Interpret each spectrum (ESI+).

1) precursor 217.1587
217.159:100%[C15H21O+ precursor] 199.075:78% 119.086:55%[C9H11+] 175.148:54%[C13H19+] 175.112:48%[C12H15O+] 161.096:43%[C11H13O+]
133.101:30%[C10H13+] 159.117:26%[C12H15+] 157.101:23%[C12H13+] 105.070:18%[C8H9+] 199.148:15%[C15H19+] 147.116:13%[C11H15+]
129.070:13%[C10H9+] 157.065:11% 143.086:11%[C11H11+] 171.117:11%[C13H15+] 189.091:10% 187.075:9%
Annotation: Composition C15H21O+; not identified further. It comes off at 3.3 min.

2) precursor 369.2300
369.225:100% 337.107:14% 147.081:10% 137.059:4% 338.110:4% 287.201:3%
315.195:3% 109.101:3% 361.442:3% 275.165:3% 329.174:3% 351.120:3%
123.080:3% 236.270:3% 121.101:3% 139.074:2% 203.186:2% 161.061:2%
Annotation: Low-mass fragments fit 123.080 C8H11O+, 121.101 C9H13+, 109.101 C8H13+. It comes off at 3.4 min.

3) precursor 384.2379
291.158:100%[C17H23O4+] 229.075:33% 343.189:18% 230.079:17%[C10H14O6+•] 331.191:13%[C20H27O4+] 175.112:13%[C12H15O+]
267.175:11% 247.085:11% 163.075:7%[C10H11O2+] 227.144:7% 245.154:7% 292.163:6%
285.184:6%[C19H25O2+] 151.112:6%[C10H15O+] 313.179:5%[C20H25O3+] 133.102:5%[C10H13+] 248.089:4% 161.096:4%[C11H13O+]
Annotation: Ion C20H34NO6+, likely [M+NH4]+ of C20H30O6; structure open. It comes off at 3.5 min.

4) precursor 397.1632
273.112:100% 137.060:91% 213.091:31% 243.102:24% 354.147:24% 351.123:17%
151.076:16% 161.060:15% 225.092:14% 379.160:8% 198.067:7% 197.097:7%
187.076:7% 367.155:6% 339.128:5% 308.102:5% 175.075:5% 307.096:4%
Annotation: Losses from the precursor: C2H6O to 351.123. Tentative formulas, best first: C23H25O6+, score 0.76. Under C23H25O6+: main product ions: 367.155 C22H23O5+, 351.123 C21H19O5+, 307.096 C19H15O4+, 273.112 C16H17O4+, 243.102 C15H15O3+, 225.092 C15H13O2+, 213.091 C14H13O2+, 197.097 C14H13O+, 187.076 C12H11O2+, 175.075 C11H11O2+, 161.060 C10H9O2+, 151.076 C9H11O2+, 137.060 C8H9O2+. It comes off at 3.5 min.

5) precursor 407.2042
407.205:100%[C20H32NaO7+ precursor] 181.049:39%[C9H9O4+] 208.073:33%[C11H12O4+•] 226.084:27%[C11H14O5+•] 180.079:13%[C10H12O3+•] 165.054:11%[C9H9O3+]
121.028:11%[C7H5O2+] 225.077:10% 167.070:5%[C9H11O3+] 155.070:5%[C8H11O3+] 137.060:5%[C8H9O2+] 389.197:5%
123.044:4%[C7H7O2+] 207.066:4% 153.055:4%[C8H9O3+] 195.063:3%[C8H12NaO4+] 197.081:3%[C10H13O4+] 183.066:3%[C9H11O4+]
Annotation: Tentative composition C20H32NaO7+. It comes off at 3.7 min.

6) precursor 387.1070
387.108:100%[C20H19O8+ precursor] 162.068:49%[C10H10O2+•] 207.029:41%[C10H7O5+] 131.049:41%[C9H7O+] 137.060:36%[C8H9O2+] 167.070:35%[C9H11O3+]
337.070:32%[C19H13O6+] 263.054:22% 209.044:21%[C10H9O5+] 147.044:20%[C9H7O2+] 150.068:20%[C9H10O2+•] 245.045:19%[C13H9O5+]
369.168:19% 107.049:16%[C7H7O+] 161.060:14%[C10H9O2+] 151.075:13%[C9H11O2+] 149.060:13%[C9H9O2+] 163.076:11%[C10H11O2+]
Annotation: [M+H]+ of C20H18O8; a weak lead is Cleomiscosin B, COc1cc(C2Oc3c(c(OC)cc4ccc(=O)oc34)OC2CO)ccc1O or something close to it. Likely class: Coumarinolignans. It comes off at 3.7 min.
Chance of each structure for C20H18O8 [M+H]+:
  Cleomiscosin B, COc1cc(C2Oc3c(c(OC)cc4ccc(=O)oc34)OC2CO)ccc1O (36%)
  Cleomiscosin A, COc1cc(C2Oc3c(OC)cc4ccc(=O)oc4c3OC2CO)ccc1O (23%)
  COc1ccc(C2Oc3c(OC)cc4ccc(=O)oc4c3OC2CO)cc1O (6%)
  none of these (35%)

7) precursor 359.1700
125.096:100%[C8H13O+] 97.101:78%[C7H13+] 87.044:78%[C4H7O2+] 189.112:69%[C9H17O4+] 115.039:56%[C5H7O3+] 227.128:28%[C12H19O4+]
245.138:26%[C12H21O5+] 327.122:18% 83.086:17%[C6H11+] 107.085:16%[C8H11+] 55.055:14%[C4H7+] 253.086:13%
313.106:12% 341.136:12% 67.055:12%[C5H7+] 69.034:11%[C4H5O+] 137.060:11%[C8H9O2+] 153.091:10%[C9H13O2+]
Annotation: Tentative composition C17H27O8+. It comes off at 3.8 min.

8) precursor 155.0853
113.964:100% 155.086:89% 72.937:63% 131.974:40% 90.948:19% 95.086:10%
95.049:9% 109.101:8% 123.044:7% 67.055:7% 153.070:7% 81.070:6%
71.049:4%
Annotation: Composition C12H11+; not identified further. Possibly formed in the source. Some main peaks are unassigned, so the spectrum may be mixed. It comes off at 3.8 min.

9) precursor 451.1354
451.137:100%[C23H24NaO8+ precursor] 137.059:15%[C8H9O2+] 243.064:4%[C12H12NaO4+] 107.050:3%[C7H7O+] 111.080:3%[C7H11O+] 447.263:2%
151.040:2% 147.118:2%[C11H15+] 265.208:2% 136.002:2%
Annotation: Tentative composition C23H24NaO8+. It comes off at 3.9 min.

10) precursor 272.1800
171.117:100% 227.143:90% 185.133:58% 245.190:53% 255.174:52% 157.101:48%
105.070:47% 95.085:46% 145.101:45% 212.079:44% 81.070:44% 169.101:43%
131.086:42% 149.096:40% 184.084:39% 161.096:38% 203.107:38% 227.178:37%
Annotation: Low-mass fragments fit 95.085 C7H11+, 81.070 C6H9+. It comes off at 3.9 min.

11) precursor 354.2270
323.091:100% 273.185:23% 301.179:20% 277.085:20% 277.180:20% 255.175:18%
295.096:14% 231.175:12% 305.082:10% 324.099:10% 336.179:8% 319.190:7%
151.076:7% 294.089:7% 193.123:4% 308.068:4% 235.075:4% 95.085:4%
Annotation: Tentative composition C19H32NO5+. Some main peaks are unassigned, so the spectrum may be mixed. It comes off at 3.9 min.

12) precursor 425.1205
230.054:100%[C11H11NaO4+•] 425.121:44%[C21H22NaO8+ precursor] 96.044:38% 201.053:16%[C10H10NaO3+] 107.086:11%[C8H11+] 162.147:9%
61.947:6%
Annotation: Tentative composition C21H22NaO8+. It comes off at 3.9 min.

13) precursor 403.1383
192.078:100%[C11H12O3+•] 167.071:63%[C9H11O3+] 165.055:47%[C9H9O3+] 181.050:44%[C9H9O4+] 137.060:42%[C8H9O2+] 191.070:22%[C11H11O3+]
149.060:20%[C9H9O2+] 193.050:20%[C10H9O4+] 193.085:17%[C11H13O3+] 81.070:17%[C6H9+] 161.060:17%[C10H9O2+] 132.056:16%[C9H8O+•]
177.055:16%[C10H9O3+] 353.102:14%[C20H17O6+] 207.065:14%[C11H11O4+] 133.101:12%[C10H13+] 147.044:12%[C9H7O2+] 131.087:12%[C10H11+]
Annotation: [M+H]+ of C21H22O8; a weak lead is Bilagrewin, COc1cc(C2Oc3cc(C=CC=O)cc(OC)c3OC2CO)cc(OC)c1O or something close to it. Likely class: Benzodioxanes. It comes off at 4.1 min.
Chance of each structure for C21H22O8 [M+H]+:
  Bilagrewin, COc1cc(C2Oc3cc(C=CC=O)cc(OC)c3OC2CO)cc(OC)c1O (23%)
  none of these (77%)

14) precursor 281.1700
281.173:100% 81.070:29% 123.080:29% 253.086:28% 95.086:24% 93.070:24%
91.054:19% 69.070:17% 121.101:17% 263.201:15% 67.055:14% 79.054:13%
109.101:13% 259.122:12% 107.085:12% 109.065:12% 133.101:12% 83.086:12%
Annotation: Low-mass fragments fit 133.101 C10H13+, 123.080 C8H11O+, 121.101 C9H13+, 109.101 C8H13+, 109.065 C7H9O+, 107.085 C8H11+, 95.086 C7H11+, 93.070 C7H9+, 91.054 C7H7+, 83.086 C6H11+, 81.070 C6H9+, 79.054 C6H7+, 69.070 C5H9+, 67.055 C5H7+. Possible markers: 91.054 (benzyl or tropylium). It comes off at 4.1 min.

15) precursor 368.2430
337.106:100% 167.070:69%[C9H11O3+] 327.194:57% 277.180:54%[C17H25O3+] 181.049:50%[C9H9O4+] 167.107:47%[C10H15O2+]
107.085:36%[C8H11+] 269.189:36%[C19H25O+] 137.060:32%[C8H9O2+] 277.085:32% 327.156:31% 309.112:30%
107.049:28%[C7H7O+] 287.199:28% 95.086:25%[C7H11+] 315.196:23%[C20H27O3+] 187.075:23%[C12H11O2+] 151.112:21%[C10H15O+]
Annotation: Tentative composition C20H34NO5+. It comes off at 4.2 min.
Chance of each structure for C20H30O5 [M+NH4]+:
  CC1C(=O)C23CC(O)C4C(C)(C(=O)O)CCCC4(C)C2(O)CCC1C3 (10%)
  none of these (90%)

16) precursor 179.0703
147.044:100%[C9H7O2+] 179.071:71%[C10H11O3+ precursor] 119.049:55%[C8H7O+] 161.060:45%[C10H9O2+] 91.054:32%[C7H7+] 133.101:26%
105.070:25%[C8H9+] 133.065:19%[C9H9O+] 55.018:19%[C3H3O+] 119.086:18% 95.085:16%[C7H11+] 81.070:16%[C6H9+]
161.133:14% 161.096:14% 151.076:14%[C9H11O2+] 56.965:10% 137.060:9%[C8H9O2+] 67.055:8%[C5H7+]
Annotation: Likely Coniferyl aldehyde, COc1cc(C=CC=O)ccc1O or a close isomer (C10H10O3, [M+H]+). It comes off at 4.2 min.
Chance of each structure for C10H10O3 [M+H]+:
  Coniferyl aldehyde, COc1cc(C=CC=O)ccc1O (23%)
  3-(3-hydroxy-4-methoxyphenyl)prop-2-enal, COc1ccc(C=CC=O)cc1O (7%)
  3-(2-hydroxy-3-methoxyphenyl)prop-2-enal, COc1cccc(C=CC=O)c1O (4%)
  none of these (66%)

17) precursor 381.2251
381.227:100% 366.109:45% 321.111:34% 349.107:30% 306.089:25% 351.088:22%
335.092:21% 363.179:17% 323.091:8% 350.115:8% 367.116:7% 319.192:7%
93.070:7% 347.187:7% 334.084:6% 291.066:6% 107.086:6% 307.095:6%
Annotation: Low-mass fragments fit 107.086 C8H11+, 93.070 C7H9+. It comes off at 4.2 min.

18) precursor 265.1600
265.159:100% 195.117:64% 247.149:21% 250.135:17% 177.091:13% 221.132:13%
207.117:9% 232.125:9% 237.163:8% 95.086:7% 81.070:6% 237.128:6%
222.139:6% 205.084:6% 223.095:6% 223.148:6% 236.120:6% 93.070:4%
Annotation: Losses from the precursor: H2O to 247.149. Low-mass fragments fit 95.086 C7H11+, 93.070 C7H9+, 81.070 C6H9+. It comes off at 4.3 min.

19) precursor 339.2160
307.096:100% 293.247:91% 137.060:73%[C8H9O2+] 95.085:56%[C7H11+] 279.101:49% 247.076:47%
339.216:46%[C19H31O5+ precursor] 99.081:41%[C6H11O+] 257.191:38%[C18H25O+] 109.101:33%[C8H13+] 311.128:31% 321.113:30%
121.101:29%[C9H13+] 107.086:29%[C8H11+] 219.081:28% 81.070:27%[C6H9+] 321.206:26%[C19H29O4+] 93.070:25%[C7H9+]
Annotation: Composition C19H31O5+; not identified further. It comes off at 4.3 min.

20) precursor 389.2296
389.231:100%[C21H34NaO5+ precursor] 371.183:7% 327.193:6%[C19H28NaO3+] 137.060:3%[C8H9O2+] 167.070:2%[C9H11O3+] 138.063:1%
121.028:1%[C7H5O2+] 227.070:1% 181.050:1%[C9H9O4+] 81.070:1%[C6H9+]
Annotation: Tentative composition C21H34NaO5+. It comes off at 4.3 min.
Chance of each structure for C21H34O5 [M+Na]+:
  CC(C)CCC(=O)C1(O)C(O)=C(C(=O)CC(C)C)C(=O)C1CCC(C)C (12%)
  none of these (88%)

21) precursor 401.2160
83.086:100%[C6H11+] 167.070:89%[C9H11O3+] 125.096:77%[C8H13O+] 97.101:58%[C7H13+] 189.112:54%[C9H17O4+] 111.081:48%[C7H11O+]
175.097:42%[C8H15O4+] 55.055:40%[C4H7+] 401.221:32%[C20H33O8+ precursor] 355.190:26% 69.070:25%[C5H9+] 217.087:24%[C13H13O3+]
213.112:22%[C11H17O4+] 227.128:19%[C12H19O4+] 107.086:18%[C8H11+] 157.085:18%[C8H13O3+] 107.049:18%[C7H7O+] 139.076:12%[C8H11O2+]
Annotation: Tentative composition C20H33O8+. It comes off at 4.3 min.

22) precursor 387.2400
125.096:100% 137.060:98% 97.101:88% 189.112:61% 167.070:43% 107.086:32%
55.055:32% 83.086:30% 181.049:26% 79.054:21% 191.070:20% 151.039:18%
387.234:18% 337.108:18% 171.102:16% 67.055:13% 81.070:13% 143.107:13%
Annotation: Low-mass fragments fit 171.102 C9H15O3+, 167.070 C9H11O3+, 143.107 C8H15O2+, 137.060 C8H9O2+, 125.096 C8H13O+, 107.086 C8H11+, 97.101 C7H13+, 83.086 C6H11+, 81.070 C6H9+, 79.054 C6H7+, 67.055 C5H7+, 55.055 C4H7+. Tentative formulas, best first: C19H36N2O4P+, score 0.09. It comes off at 4.4 min.

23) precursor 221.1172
175.148:100% 193.159:98% 179.107:76%[C11H15O2+] 221.116:65%[C13H17O3+ precursor] 119.086:61%[C9H11+] 203.143:59%
107.086:57%[C8H11+] 157.101:57%[C12H13+] 93.070:55%[C7H9+] 123.080:52%[C8H11O+] 133.101:50%[C10H13+] 175.112:46%[C12H15O+]
105.070:46%[C8H9+] 147.117:45%[C11H15+] 185.132:44% 151.039:44%[C8H7O3+] 81.070:43%[C6H9+] 95.086:38%[C7H11+]
Annotation: Composition C13H17O3+; not identified further. It comes off at 4.5 min.

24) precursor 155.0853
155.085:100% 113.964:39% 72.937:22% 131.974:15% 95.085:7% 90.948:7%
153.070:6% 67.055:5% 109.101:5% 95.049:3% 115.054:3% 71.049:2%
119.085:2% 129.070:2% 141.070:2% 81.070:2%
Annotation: Composition C12H11+; not identified further. Possibly formed in the source. It comes off at 4.5 min.

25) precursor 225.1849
183.117:100% 169.101:77% 95.085:56%[C7H11+] 81.070:46%[C6H9+] 167.071:45% 107.086:40%[C8H11+]
189.164:32%[C14H21+] 133.101:32% 109.101:29%[C8H13+] 105.070:29%[C8H9+] 207.138:29% 165.164:26%[C12H21+]
155.086:25% 197.095:25% 123.081:25%[C8H11O+] 93.070:24%[C7H9+] 69.070:23%[C5H9+] 79.054:15%[C6H7+]
Annotation: Composition C14H25O2+; not identified further. It comes off at 4.6 min.

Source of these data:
MS platform: Q Exactive
Preparation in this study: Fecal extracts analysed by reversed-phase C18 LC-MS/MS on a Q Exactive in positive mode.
This injection: run type: medium control
Project: ONR Primary - Rat - fecal
MassIVE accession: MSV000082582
